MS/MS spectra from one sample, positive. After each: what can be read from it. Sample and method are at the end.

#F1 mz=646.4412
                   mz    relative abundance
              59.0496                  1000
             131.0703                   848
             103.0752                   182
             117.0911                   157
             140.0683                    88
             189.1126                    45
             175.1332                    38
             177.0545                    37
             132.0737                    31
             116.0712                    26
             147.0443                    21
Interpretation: Tentative composition C30H64NO13+. It comes off at 247 s.
Peak formulas, by exact mass: m/z 59.0496 C3H7O+; m/z 103.0752 C5H11O2+; m/z 117.0911 C6H13O2+; m/z 131.0703 C6H11O3+; m/z 189.1126 C9H17O4+

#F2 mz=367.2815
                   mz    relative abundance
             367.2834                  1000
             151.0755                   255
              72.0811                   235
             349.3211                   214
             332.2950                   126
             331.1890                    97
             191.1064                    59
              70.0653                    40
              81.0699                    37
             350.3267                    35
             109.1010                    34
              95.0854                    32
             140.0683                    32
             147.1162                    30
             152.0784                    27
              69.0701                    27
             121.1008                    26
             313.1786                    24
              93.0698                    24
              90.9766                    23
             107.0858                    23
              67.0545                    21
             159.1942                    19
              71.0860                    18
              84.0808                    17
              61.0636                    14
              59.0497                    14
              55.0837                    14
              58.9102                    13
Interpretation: By mass alone: 147.1162 C11H15+, 121.1008 C9H13+, 109.1010 C8H13+, 107.0858 C8H11+, 95.0854 C7H11+, 93.0698 C7H9+, 84.0808 C5H10N+, 81.0699 C6H9+, 72.0811 C4H10N+, 71.0860 C5H11+, 70.0653 C4H8N+, 69.0701 C5H9+, 67.0545 C5H7+, 59.0497 C3H7O+. Formula: undetermined. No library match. It comes off at 248 s.

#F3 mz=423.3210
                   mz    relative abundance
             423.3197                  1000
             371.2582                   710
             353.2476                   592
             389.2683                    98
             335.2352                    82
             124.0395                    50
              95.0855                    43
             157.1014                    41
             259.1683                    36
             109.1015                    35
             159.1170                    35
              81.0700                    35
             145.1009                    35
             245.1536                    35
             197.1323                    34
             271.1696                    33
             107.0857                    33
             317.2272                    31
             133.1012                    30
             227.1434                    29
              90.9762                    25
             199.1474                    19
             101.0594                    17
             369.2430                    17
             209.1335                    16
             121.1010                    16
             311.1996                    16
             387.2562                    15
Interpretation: Tentative composition C24H43N2O4+. This scan alone may not settle the call. Some main peaks are unassigned, so the spectrum may be mixed. It comes off at 249 s.

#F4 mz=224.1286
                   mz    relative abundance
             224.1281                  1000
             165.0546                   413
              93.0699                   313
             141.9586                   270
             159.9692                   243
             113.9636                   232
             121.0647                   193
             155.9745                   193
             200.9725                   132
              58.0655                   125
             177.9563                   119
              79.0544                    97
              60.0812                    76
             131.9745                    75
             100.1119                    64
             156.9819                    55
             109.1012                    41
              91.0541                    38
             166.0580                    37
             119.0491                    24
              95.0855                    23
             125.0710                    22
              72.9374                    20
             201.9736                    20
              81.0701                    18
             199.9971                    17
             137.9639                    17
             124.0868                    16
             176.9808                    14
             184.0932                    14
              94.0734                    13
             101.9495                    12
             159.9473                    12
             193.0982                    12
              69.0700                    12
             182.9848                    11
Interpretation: The ion is C12H18NO3+. It comes off at 249 s.

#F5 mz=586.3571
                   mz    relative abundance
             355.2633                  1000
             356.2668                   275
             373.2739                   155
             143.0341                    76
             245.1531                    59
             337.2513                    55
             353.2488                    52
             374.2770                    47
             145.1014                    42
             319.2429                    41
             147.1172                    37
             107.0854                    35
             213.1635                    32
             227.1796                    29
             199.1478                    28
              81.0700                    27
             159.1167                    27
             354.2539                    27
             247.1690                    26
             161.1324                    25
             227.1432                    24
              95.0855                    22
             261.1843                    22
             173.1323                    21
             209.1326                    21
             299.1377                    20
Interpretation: Likely formula C30H48O10 ([M+NH4]+, ion C30H52NO10+). Some main peaks are unassigned, so the spectrum may be mixed. It comes off at 250 s.

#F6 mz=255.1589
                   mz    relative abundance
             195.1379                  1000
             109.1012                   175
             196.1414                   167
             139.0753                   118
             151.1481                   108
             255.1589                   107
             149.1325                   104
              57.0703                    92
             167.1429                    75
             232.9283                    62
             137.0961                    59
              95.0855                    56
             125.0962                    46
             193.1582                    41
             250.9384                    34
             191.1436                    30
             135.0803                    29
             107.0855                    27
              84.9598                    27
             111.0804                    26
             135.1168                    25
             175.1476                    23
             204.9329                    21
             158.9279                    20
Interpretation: Likely formula C14H22O4 ([M+H]+, ion C14H23O4+). It comes off at 250 s.
Peak formulas, by exact mass: m/z 57.0703 C4H9+; m/z 95.0855 C7H11+; m/z 109.1012 C8H13+; m/z 125.0962 C8H13O+; m/z 137.0961 C9H13O+; m/z 139.0753 C8H11O2+; m/z 149.1325 C11H17+; m/z 151.1481 C11H19+; m/z 167.1429 C11H19O+; m/z 193.1582 C13H21O+; m/z 195.1379 C12H19O2+; m/z 255.1589 precursor

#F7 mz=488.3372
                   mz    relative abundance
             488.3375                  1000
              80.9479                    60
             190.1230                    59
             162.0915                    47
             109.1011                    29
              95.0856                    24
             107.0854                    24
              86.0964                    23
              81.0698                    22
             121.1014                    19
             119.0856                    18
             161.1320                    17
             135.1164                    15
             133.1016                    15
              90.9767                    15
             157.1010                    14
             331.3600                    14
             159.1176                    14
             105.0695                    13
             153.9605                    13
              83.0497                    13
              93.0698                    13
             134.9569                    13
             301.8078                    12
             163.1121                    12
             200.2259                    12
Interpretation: Tentative composition C29H46NO5+. Another ion of the same compound would help confirm this. It comes off at 250 s.
Peak formulas, by exact mass: m/z 81.0698 C6H9+; m/z 83.0497 C5H7O+; m/z 93.0698 C7H9+; m/z 95.0856 C7H11+; m/z 105.0695 C8H9+; m/z 107.0854 C8H11+; m/z 109.1011 C8H13+; m/z 119.0856 C9H11+; m/z 121.1014 C9H13+; m/z 133.1016 C10H13+; m/z 135.1164 C10H15+; m/z 157.1010 C12H13+; m/z 159.1176 C12H15+; m/z 161.1320 C12H17+; m/z 162.0915 C10H12NO+; m/z 163.1121 C11H15O+; m/z 190.1230 C12H16NO+; m/z 488.3375 precursor

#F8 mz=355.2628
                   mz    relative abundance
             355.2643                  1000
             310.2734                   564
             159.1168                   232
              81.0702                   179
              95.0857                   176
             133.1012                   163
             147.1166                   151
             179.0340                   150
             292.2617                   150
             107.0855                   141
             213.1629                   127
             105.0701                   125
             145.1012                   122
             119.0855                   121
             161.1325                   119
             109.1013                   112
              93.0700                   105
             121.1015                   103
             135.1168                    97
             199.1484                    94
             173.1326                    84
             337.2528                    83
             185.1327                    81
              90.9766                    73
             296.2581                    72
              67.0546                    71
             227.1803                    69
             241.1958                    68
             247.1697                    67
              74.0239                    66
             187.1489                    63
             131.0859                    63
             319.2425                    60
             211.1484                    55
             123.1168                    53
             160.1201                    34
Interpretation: The ion is C24H35O2+. May be an in-source fragment. It comes off at 250 s.
Peak formulas, by exact mass: m/z 67.0546 C5H7+; m/z 81.0702 C6H9+; m/z 93.0700 C7H9+; m/z 95.0857 C7H11+; m/z 105.0701 C8H9+; m/z 107.0855 C8H11+; m/z 109.1013 C8H13+; m/z 119.0855 C9H11+; m/z 121.1015 C9H13+; m/z 123.1168 C9H15+; m/z 131.0859 C10H11+; m/z 133.1012 C10H13+; m/z 135.1168 C10H15+; m/z 145.1012 C11H13+; m/z 147.1166 C11H15+; m/z 159.1168 C12H15+; m/z 161.1325 C12H17+; m/z 173.1326 C13H17+; m/z 185.1327 C14H17+; m/z 187.1489 C14H19+; m/z 199.1484 C15H19+; m/z 211.1484 C16H19+; m/z 213.1629 C16H21+; m/z 227.1803 C17H23+; m/z 241.1958 C18H25+; m/z 247.1697 C16H23O2+; m/z 319.2425 C24H31+; m/z 337.2528 C24H33O+; m/z 355.2643 precursor

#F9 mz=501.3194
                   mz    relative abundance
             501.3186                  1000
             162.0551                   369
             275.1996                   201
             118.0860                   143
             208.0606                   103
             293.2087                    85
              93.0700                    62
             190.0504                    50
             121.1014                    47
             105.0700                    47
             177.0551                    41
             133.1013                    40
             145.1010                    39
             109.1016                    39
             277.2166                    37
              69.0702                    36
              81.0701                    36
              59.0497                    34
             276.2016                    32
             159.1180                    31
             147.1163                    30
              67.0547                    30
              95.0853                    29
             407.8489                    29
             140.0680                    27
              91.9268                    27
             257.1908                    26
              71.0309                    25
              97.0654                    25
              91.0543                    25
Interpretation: The ion is C30H45O6+. This scan alone may not settle the call. It comes off at 252 s.

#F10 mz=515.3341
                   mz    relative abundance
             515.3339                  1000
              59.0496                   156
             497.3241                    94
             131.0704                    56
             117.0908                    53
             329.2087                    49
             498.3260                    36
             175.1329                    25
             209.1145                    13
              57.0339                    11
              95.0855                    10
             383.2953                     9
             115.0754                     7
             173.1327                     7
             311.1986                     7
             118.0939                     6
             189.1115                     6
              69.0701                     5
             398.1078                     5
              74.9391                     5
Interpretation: Likely formula C29H48O6 ([M+Na]+, ion C29H48NaO6+). It comes off at 252 s.
Peak formulas, by exact mass: m/z 57.0339 C3H5O+; m/z 59.0496 C3H7O+; m/z 95.0855 C7H11+; m/z 115.0754 C6H11O2+; m/z 117.0908 C6H13O2+; m/z 131.0704 C6H11O3+; m/z 173.1327 C13H17+; m/z 175.1329 C9H19O3+; m/z 209.1145 C10H18NaO3+; m/z 311.1986 C19H28NaO2+; m/z 383.2953 C26H39O2+; m/z 497.3241 C29H46NaO5+; m/z 515.3339 precursor

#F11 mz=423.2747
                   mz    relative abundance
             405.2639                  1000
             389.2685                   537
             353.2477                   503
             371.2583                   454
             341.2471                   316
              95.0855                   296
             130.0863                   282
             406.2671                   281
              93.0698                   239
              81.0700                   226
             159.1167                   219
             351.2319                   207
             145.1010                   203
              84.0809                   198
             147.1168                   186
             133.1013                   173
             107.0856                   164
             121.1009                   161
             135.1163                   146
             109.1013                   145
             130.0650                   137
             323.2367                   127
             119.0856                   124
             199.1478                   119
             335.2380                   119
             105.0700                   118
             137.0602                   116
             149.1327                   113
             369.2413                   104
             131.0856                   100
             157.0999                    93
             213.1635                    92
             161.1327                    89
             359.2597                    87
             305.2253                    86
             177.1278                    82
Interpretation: Neutral losses: H2O to 405.2639. By mass alone: 161.1327 C12H17+, 159.1167 C12H15+, 149.1327 C11H17+, 147.1168 C11H15+, 145.1010 C11H13+, 135.1163 C10H15+, 133.1013 C10H13+, 131.0856 C10H11+, 130.0650 C9H8N+, 121.1009 C9H13+, 119.0856 C9H11+, 109.1013 C8H13+, 107.0856 C8H11+, 105.0700 C8H9+, 95.0855 C7H11+, 93.0698 C7H9+, 84.0809 C5H10N+, 81.0700 C6H9+. Tentative formulas, best first: C25H35N4O2+, score 0.28. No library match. It comes off at 253 s.

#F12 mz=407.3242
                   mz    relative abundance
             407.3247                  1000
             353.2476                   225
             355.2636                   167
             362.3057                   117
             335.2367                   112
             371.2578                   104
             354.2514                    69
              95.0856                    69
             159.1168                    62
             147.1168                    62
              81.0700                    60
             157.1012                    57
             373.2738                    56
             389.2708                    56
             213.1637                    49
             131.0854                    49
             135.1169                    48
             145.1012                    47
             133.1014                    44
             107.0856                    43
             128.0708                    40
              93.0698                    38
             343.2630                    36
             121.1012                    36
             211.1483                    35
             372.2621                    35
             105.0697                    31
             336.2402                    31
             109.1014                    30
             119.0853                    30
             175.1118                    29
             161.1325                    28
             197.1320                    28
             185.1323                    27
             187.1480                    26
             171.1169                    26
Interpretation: By mass alone: 171.1169 C13H15+, 161.1325 C12H17+, 159.1168 C12H15+, 157.1012 C12H13+, 147.1168 C11H15+, 145.1012 C11H13+, 135.1169 C10H15+, 133.1014 C10H13+, 131.0854 C10H11+, 121.1012 C9H13+, 119.0853 C9H11+, 109.1014 C8H13+, 107.0856 C8H11+, 105.0697 C8H9+, 95.0856 C7H11+, 93.0698 C7H9+, 81.0700 C6H9+. Formula: undetermined. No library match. It comes off at 253 s.

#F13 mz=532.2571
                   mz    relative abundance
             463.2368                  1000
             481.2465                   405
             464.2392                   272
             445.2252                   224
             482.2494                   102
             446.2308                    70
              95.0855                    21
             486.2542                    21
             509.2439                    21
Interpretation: Tentative formulas, best first: C25H42NO9S+, score 0.44. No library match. It comes off at 255 s.

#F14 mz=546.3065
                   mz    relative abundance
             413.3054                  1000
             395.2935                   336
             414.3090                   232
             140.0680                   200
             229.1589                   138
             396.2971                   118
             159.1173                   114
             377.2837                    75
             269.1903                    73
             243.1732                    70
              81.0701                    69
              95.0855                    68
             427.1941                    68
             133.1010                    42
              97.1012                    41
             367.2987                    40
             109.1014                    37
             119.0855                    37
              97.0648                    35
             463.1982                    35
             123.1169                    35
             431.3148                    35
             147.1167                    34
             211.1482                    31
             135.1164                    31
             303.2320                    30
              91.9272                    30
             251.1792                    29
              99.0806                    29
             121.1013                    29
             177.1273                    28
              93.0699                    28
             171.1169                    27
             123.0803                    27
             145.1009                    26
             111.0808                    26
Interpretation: Tentative composition C27H48NO8S+. It comes off at 255 s.
Peak formulas, by exact mass: m/z 81.0701 C6H9+; m/z 95.0855 C7H11+; m/z 97.1012 C7H13+; m/z 133.1010 C10H13+; m/z 159.1173 C12H15+; m/z 229.1589 C16H21O+; m/z 243.1732 C17H23O+; m/z 269.1903 C19H25O+; m/z 413.3054 C24H45O3S+

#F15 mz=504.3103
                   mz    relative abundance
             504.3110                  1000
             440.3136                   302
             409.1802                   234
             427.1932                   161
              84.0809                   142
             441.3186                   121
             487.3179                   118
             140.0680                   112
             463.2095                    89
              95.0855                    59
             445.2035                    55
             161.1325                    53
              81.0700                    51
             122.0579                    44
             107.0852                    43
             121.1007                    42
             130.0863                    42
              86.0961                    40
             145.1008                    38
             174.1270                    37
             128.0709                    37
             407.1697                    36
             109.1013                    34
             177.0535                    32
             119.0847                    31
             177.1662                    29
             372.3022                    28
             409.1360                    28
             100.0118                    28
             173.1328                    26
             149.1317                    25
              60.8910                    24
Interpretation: By mass alone: 173.1328 C13H17+, 161.1325 C12H17+, 149.1317 C11H17+, 145.1008 C11H13+, 121.1007 C9H13+, 109.1013 C8H13+, 107.0852 C8H11+, 95.0855 C7H11+, 86.0961 C5H12N+, 84.0809 C5H10N+, 81.0700 C6H9+. Formula: undetermined. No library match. It comes off at 256 s.

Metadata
Source: Mus musculus
Mass spectrometer: Q Exactive
Method: C18 UHPLC, Q Exactive, positive mode
Strain: C57BL/6N
Material: feces
Title: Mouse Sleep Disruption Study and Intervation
